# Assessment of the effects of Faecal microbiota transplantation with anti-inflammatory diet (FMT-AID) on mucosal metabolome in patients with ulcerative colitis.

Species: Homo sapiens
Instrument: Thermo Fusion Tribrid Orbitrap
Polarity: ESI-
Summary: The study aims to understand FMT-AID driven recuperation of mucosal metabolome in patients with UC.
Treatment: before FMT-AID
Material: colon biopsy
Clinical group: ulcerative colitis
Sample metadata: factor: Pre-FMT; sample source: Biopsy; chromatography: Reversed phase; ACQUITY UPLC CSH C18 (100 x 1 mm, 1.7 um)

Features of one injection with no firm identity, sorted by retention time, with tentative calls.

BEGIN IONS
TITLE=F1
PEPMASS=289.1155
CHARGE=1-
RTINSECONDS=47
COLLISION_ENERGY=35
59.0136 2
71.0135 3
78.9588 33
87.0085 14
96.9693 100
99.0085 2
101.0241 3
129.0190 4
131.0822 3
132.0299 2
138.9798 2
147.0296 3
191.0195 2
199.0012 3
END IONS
Ion formula probably C10H17N4O6-. Some main peaks are unassigned, so the spectrum may be mixed. The spectrum may be mixed.

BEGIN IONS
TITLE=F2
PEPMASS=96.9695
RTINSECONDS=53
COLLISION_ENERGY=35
78.9588 100 O3P- (loss of H2O)
79.9571 1
96.9694 8 H2O4P- precursor
END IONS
Ion formula probably H2O4P-. This ion alone may not settle the call.

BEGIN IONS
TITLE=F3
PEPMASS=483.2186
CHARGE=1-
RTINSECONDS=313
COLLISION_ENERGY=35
99.0084 100 C4H3O3-
106.9201 34
131.0820 32 C5H11N2O2-
151.9952 27
173.1037 35 C6H13N4O2-
187.9681 28
197.9845 31
232.7566 33
294.8240 30
407.2026 100 C16H28N6NaO5- (loss of C2H4O3)
414.1003 34
415.2300 50 C17H31N6O6- (loss of CHNaO2)
417.2668 29
483.2203 44 C18H32N6NaO8- precursor
END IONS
Likely formula C17H32N6O6 ([M-H+HCOONa]-, ion C18H32N6NaO8-). Likely class: Polypeptides. This ion alone may not settle the call.

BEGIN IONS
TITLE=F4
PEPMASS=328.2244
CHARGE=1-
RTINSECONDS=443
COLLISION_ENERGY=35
61.9881 27
70.9821 14
102.9334 41
130.0872 100 C6H12NO2- (loss of C10H18N2O2)
130.9396 17
146.9232 35
185.1660 21 C10H21N2O- (loss of C6H9NO3)
281.8540 20
328.2238 49 C16H30N3O4- precursor
END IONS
Composition C16H30N3O4-; not identified further. A better scan would help confirm this.

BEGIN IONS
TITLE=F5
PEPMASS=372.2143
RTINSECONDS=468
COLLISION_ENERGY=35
128.0351 48 C5H6NO3-
130.0870 100 C6H12NO2-
145.9305 21
146.9609 30
149.9673 15
149.9839 20
150.0006 15
174.9559 61
197.1294 20 C10H17N2O2- (loss of C7H13NO4)
223.1090 32 C11H15N2O3- (loss of C6H15NO3)
241.1189 25 C11H17N2O4- (loss of C6H13NO2)
304.9135 19
354.2038 24
372.2135 15 C17H30N3O6- precursor
END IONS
Ion formula probably C17H30N3O6-.
Structure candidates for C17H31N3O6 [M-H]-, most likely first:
- CCCCC(NC(=O)C(CC(C)C)NC(=O)CCC(N)C(=O)O)C(=O)O, p=17%
- Leu-Glu-Leu, CC(C)CC(N)C(=O)NC(CCC(=O)O)C(=O)NC(CC(C)C)C(=O)O, p=9%
- Leu-Glu-Ile, CCC(C)C(NC(=O)C(CCC(=O)O)NC(=O)C(N)CC(C)C)C(=O)O, p=9%
- Ile-Glu-Ile, CCC(C)C(N)C(=O)NC(CCC(=O)O)C(=O)NC(C(=O)O)C(C)CC, p=7%
- Ile-Glu-Leu, CCC(C)C(N)C(=O)NC(CCC(=O)O)C(=O)NC(CC(C)C)C(=O)O, p=5%
- something else, p=53%

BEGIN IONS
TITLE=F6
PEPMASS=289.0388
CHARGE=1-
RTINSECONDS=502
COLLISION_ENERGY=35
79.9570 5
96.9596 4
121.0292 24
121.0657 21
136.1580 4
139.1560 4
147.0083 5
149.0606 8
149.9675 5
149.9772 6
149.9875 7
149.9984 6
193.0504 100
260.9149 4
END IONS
Candidate ion formulas, none certain: C11H13O7S- (score 0.86, explains 58%); C13H10N2O4P- (score 0.09, explains 63%). If C11H13O7S-: assigned ions: 193.0504 C10H9O4-, 149.0606 C9H9O2-, 121.0657 C8H9O-, 121.0292 C7H5O2-, 96.9596 HO4S-.

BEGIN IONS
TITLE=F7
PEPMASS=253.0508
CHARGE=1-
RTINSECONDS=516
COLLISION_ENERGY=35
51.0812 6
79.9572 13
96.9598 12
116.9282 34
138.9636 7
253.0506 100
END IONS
Ion formula probably C15H9O4-.

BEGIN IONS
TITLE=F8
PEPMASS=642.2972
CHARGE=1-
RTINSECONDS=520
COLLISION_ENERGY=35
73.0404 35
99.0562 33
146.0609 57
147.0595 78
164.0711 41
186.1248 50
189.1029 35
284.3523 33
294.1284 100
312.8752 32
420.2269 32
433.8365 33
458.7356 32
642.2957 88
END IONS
Candidate ion formulas, none certain: C38H42F2N3O2S- (score 0.50, explains 60%); C35H43F3N3O3S- (score 0.25, explains 60%).

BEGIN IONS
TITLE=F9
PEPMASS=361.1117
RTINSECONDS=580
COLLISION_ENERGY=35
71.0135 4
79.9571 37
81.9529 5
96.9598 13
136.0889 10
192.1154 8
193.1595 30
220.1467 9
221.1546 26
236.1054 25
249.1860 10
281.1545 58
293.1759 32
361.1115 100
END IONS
Losses from the precursor: SO3 to 281.1545. The spectrum may be mixed.

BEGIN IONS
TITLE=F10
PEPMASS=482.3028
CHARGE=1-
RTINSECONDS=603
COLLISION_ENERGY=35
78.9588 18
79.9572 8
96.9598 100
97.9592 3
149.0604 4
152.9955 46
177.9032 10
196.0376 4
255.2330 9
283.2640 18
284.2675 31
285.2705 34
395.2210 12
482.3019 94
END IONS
Composition C27H45O5S-; not identified further. What was isolated is the M+1 isotope of that ion.

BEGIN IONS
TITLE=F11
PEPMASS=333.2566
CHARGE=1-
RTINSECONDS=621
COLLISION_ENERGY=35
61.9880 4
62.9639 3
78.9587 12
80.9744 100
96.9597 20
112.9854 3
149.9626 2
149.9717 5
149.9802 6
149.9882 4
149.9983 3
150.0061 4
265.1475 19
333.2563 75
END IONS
Candidate ion formulas, none certain: C18H38O3P- (score 0.34, explains 31%).

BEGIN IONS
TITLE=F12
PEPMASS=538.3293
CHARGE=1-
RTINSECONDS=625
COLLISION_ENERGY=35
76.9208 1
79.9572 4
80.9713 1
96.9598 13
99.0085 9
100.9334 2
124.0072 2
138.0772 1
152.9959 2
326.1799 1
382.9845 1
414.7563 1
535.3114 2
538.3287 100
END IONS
Likely formula C30H50O6S ([M-H]-, ion C30H49O6S-). What was isolated is the M+1 isotope of that ion.

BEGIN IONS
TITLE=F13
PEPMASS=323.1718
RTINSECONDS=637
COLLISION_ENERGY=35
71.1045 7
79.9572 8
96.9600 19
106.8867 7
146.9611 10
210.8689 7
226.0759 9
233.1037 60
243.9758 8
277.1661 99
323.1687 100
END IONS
Candidate ion formulas, none certain: C15H23N4O4- (score 0.14, explains 42%); C15H31O3S2- (score 0.08, explains 49%). Losses from the precursor: CH2O2 to 277.1661.

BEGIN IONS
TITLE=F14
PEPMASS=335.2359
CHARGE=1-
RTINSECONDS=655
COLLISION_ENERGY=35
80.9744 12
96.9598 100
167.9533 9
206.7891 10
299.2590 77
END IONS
Ion formula probably C18H36ClO3-.

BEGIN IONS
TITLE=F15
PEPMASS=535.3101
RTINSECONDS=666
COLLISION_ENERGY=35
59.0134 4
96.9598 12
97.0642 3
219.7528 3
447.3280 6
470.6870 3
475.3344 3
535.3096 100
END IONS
Candidate ion formulas, none certain: C30H47O6S- (score 0.34, explains 53%).
